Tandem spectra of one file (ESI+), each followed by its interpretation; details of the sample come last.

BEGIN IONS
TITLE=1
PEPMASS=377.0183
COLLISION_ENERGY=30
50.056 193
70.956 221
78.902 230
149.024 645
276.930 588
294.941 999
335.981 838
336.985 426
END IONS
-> Likely inorganic or metal-containing ion. (p = 0.80). Observed at 3317 s.

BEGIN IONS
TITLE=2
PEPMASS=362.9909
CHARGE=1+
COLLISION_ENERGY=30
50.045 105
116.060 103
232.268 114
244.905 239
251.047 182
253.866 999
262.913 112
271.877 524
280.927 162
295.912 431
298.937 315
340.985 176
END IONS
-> Likely inorganic or metal-containing ion. (p = 0.80). Observed at 3315 s.

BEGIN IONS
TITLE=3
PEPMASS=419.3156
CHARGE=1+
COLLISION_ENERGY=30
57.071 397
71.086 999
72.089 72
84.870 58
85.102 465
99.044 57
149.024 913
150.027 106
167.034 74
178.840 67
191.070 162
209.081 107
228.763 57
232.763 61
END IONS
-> Likely formula C26H42O4 ([M+H]+, ion C26H43O4+). Class: Benzene and substituted derivatives. (p = 0.97). Observed at 3321 s.
Fragment ions: 209.081 C11H13O4+; 191.070 C11H11O3+; 167.034 C8H7O4+; 149.024 C8H5O3+; 99.044 C5H7O2+; 85.102 C6H13+; 71.086 C5H11+; 57.071 C4H9+
Structure candidates for C26H42O4 [M+H]+, most likely first: 0.30 Diisononyl phthalate, CC(C)CCCCCCOC(=O)c1ccccc1C(=O)OCCCCCCC(C)C; 0.05 Bis(3,5,5-trimethylhexyl) phthalate, CC(CCOC(=O)c1ccccc1C(=O)OCCC(C)CC(C)(C)C)CC(C)(C)C; 0.03 bis(2,4-dimethylheptyl) benzene-1,2-dicarboxylate, CCCC(C)CC(C)COC(=O)c1ccccc1C(=O)OCC(C)CC(C)CCC; 0.62 not listed

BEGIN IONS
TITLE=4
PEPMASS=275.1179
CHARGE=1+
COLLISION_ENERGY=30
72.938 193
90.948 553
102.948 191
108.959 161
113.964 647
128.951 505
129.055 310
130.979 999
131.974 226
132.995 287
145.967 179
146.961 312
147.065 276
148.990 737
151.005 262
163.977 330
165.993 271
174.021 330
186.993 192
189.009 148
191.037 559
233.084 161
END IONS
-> Probably not a sample metabolite as such: iron adduct ion, FeC11H25NO3+. (p = 0.91). Observed at 3323 s.

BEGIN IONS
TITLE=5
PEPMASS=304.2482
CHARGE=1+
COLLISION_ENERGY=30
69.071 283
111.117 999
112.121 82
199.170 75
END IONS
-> Likely 2,2,4-Trimethyl-1,3-pentadienol diisobutyrate, CC(C)C(=O)OCC(C)(C)C(OC(=O)C(C)C)C(C)C (C16H30O4, [M+NH4]+). Class: Carboxylic acids and derivatives. (p = 0.87). Observed at 3317 s.
Fragment ions: 199.170 C12H23O2+; 111.117 C8H15+; 69.071 C5H9+
Structure candidates for C16H30O4 [M+NH4]+, most likely first: 0.87 2,2,4-Trimethyl-1,3-pentadienol diisobutyrate, CC(C)C(=O)OCC(C)(C)C(OC(=O)C(C)C)C(C)C; 0.04 (3-butanoyloxy-2,2,4-trimethylpentyl) butanoate, CCCC(=O)OCC(C)(C)C(OC(=O)CCC)C(C)C; 0.09 not listed

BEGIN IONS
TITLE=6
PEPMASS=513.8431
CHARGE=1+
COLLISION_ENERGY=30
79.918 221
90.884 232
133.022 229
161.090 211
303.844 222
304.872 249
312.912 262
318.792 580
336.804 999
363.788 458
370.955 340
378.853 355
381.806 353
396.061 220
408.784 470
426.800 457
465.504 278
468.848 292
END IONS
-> Likely inorganic or metal-containing ion. (p = 0.80). Observed at 3321 s.

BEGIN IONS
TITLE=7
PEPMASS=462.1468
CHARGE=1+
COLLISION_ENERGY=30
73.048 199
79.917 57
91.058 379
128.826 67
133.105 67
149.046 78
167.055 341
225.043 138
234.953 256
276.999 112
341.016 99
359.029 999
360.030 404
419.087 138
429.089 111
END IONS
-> Likely siloxane background ion. (p = 0.95). Observed at 3322 s.

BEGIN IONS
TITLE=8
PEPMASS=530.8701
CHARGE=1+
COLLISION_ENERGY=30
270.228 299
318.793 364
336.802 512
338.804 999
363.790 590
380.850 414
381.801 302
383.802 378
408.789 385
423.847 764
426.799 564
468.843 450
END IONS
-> Likely inorganic or metal-containing ion. (p = 0.80). Observed at 3315 s.

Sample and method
Species named by the depositors: Reticulitermes speratus
MS platform: Q Exactive
Sample: organism: Reticulitermes speratus; isolate: SMC_MT548; tissue: Soldier midgut content
